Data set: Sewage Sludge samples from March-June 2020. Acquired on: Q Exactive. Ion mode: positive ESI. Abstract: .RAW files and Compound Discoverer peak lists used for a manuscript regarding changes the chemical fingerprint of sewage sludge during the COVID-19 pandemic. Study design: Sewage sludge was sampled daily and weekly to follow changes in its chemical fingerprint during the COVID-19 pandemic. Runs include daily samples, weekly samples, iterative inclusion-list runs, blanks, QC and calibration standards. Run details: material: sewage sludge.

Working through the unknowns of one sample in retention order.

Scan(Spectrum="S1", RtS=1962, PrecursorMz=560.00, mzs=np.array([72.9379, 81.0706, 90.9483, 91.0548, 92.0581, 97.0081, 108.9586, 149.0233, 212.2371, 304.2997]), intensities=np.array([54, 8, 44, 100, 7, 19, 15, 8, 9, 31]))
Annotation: Reads as inorganic or metal-containing ion. This scan alone may not settle the call.

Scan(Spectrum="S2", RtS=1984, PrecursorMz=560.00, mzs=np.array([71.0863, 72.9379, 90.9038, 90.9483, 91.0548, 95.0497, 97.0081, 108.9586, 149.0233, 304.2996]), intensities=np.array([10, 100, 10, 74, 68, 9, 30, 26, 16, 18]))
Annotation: By mass alone: 95.0497 C6H7O+, 91.0548 C7H7+, 71.0863 C5H11+. Often a marker: 91.0548 (benzyl or tropylium); isomers are possible.

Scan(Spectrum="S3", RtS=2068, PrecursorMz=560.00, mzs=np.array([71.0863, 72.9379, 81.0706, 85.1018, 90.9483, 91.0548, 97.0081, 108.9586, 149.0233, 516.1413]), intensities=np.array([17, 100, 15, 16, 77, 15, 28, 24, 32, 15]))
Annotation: By mass alone: 91.0548 C7H7+, 85.1018 C6H13+, 81.0706 C6H9+, 71.0863 C5H11+.

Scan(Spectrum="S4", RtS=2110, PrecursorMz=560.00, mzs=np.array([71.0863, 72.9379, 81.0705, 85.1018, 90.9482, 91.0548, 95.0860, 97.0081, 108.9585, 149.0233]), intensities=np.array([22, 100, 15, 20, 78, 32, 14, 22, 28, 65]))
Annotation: By mass alone: 95.0860 C7H11+, 91.0548 C7H7+, 85.1018 C6H13+, 81.0705 C6H9+, 71.0863 C5H11+. Often a marker: 91.0548 (benzyl or tropylium); isomers are possible.

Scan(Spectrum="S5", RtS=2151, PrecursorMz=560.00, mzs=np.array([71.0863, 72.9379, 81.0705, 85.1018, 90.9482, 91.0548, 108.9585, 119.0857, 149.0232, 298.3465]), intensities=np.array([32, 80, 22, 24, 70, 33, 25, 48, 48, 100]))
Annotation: By mass alone: 119.0857 C9H11+, 91.0548 C7H7+, 85.1018 C6H13+, 81.0705 C6H9+, 71.0863 C5H11+. Often a marker: 91.0548 (benzyl or tropylium); isomers are possible.

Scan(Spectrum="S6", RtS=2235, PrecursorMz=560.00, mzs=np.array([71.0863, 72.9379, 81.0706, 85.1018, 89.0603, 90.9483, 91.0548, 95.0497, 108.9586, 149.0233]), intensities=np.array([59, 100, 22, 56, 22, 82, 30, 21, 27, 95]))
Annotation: By mass alone: 95.0497 C6H7O+, 91.0548 C7H7+, 89.0603 C4H9O2+, 85.1018 C6H13+, 81.0706 C6H9+, 71.0863 C5H11+. Often a marker: 91.0548 (benzyl or tropylium), 89.0603 (polyethylene glycol unit); isomers are possible.

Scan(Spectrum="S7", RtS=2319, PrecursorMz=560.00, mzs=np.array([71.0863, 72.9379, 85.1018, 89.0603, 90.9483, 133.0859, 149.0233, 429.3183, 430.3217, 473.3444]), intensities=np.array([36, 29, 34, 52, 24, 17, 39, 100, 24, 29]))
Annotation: By mass alone: 89.0603 C4H9O2+, 85.1018 C6H13+, 71.0863 C5H11+. Often a marker: 89.0603 (polyethylene glycol unit); isomers are possible.

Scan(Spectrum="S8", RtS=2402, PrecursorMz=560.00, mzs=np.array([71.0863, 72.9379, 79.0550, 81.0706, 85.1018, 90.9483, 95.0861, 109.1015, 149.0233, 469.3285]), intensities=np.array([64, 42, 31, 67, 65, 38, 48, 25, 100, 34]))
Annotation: By mass alone: 109.1015 C8H13+, 95.0861 C7H11+, 85.1018 C6H13+, 81.0706 C6H9+, 79.0550 C6H7+, 71.0863 C5H11+.

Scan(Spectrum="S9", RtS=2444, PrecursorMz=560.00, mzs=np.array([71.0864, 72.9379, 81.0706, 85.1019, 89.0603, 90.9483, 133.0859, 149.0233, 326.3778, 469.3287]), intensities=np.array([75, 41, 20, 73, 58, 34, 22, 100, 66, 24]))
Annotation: By mass alone: 89.0603 C4H9O2+, 85.1019 C6H13+, 81.0706 C6H9+, 71.0864 C5H11+. Often a marker: 89.0603 (polyethylene glycol unit); isomers are possible.

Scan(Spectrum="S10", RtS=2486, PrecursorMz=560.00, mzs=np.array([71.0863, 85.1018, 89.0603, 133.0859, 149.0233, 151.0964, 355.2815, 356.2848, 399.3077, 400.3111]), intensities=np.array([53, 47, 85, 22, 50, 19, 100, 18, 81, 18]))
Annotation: By mass alone: 89.0603 C4H9O2+, 85.1018 C6H13+, 71.0863 C5H11+. Often a marker: 89.0603 (polyethylene glycol unit); isomers are possible.

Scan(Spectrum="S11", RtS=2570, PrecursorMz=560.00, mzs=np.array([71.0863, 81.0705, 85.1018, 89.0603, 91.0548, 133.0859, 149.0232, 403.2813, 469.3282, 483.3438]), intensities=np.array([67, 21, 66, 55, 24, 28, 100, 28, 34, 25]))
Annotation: By mass alone: 91.0548 C7H7+, 89.0603 C4H9O2+, 85.1018 C6H13+, 81.0705 C6H9+, 71.0863 C5H11+. Often a marker: 91.0548 (benzyl or tropylium), 89.0603 (polyethylene glycol unit); isomers are possible.

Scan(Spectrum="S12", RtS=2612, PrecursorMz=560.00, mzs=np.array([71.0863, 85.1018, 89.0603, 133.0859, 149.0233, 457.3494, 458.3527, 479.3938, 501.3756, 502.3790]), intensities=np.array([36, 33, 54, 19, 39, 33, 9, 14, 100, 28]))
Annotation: By mass alone: 89.0603 C4H9O2+, 85.1018 C6H13+, 71.0863 C5H11+. Often a marker: 89.0603 (polyethylene glycol unit); isomers are possible.

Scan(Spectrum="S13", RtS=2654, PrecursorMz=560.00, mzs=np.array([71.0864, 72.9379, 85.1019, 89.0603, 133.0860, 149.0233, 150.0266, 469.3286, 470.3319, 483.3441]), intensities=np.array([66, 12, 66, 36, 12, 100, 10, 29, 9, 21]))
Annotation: By mass alone: 89.0603 C4H9O2+, 85.1019 C6H13+, 71.0864 C5H11+. Often a marker: 89.0603 (polyethylene glycol unit); isomers are possible.

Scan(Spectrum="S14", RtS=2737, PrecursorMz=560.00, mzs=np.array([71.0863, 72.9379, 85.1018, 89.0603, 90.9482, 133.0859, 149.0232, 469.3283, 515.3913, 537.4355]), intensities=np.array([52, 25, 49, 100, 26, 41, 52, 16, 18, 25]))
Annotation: By mass alone: 89.0603 C4H9O2+, 85.1018 C6H13+, 71.0863 C5H11+. Often a marker: 89.0603 (polyethylene glycol unit); isomers are possible.

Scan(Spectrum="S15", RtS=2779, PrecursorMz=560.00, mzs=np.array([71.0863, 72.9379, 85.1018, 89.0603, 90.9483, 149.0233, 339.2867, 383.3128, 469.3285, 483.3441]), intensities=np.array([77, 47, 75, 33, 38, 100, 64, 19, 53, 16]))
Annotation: By mass alone: 89.0603 C4H9O2+, 85.1018 C6H13+, 71.0863 C5H11+. Often a marker: 89.0603 (polyethylene glycol unit); isomers are possible.
